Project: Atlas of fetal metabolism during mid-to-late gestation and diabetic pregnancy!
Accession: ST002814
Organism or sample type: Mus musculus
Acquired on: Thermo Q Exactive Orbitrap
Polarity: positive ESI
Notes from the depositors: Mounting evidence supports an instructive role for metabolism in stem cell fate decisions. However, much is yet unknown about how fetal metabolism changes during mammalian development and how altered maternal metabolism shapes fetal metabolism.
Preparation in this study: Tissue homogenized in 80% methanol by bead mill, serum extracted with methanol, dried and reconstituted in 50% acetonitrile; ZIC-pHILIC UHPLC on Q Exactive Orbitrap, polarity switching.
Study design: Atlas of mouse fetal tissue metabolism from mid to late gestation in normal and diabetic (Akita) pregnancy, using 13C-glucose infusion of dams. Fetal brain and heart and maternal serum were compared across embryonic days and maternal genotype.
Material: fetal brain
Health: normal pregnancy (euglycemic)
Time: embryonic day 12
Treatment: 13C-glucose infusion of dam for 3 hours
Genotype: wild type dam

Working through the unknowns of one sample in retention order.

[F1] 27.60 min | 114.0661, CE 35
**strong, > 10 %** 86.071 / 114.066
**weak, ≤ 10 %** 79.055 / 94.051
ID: Tentative composition C4H8N3O+. The spectrum may be mixed.

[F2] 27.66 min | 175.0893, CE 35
**strong, > 10 %** 88.022 [C3H6NS+] / 130.032 [C5H8NOS+]
**weak, ≤ 10 %** 56.908 / 69.018 / 175.090 [C7H15N2OS+ precursor]
ID: [M+H]+ of C7H14N2OS; best candidate, uncertain: N,N-dimethylmorpholine-4-carbothioamide, CN(C)C(=S)N1CCOCC1. This scan alone may not settle the call. Estimated probability 0.55.
Possible structures for C7H14N2OS [M+H]+ (probability): N,N-dimethylmorpholine-4-carbothioamide, CN(C)C(=S)N1CCOCC1, p=0.55; other, p=0.45

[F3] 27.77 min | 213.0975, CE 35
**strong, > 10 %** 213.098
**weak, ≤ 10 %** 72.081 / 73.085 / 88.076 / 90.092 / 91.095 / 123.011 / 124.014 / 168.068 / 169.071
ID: Ion formula C7H18NO4S+; adduct and structure open. The selected precursor is its M+1 isotope peak. Estimated probability 0.98.
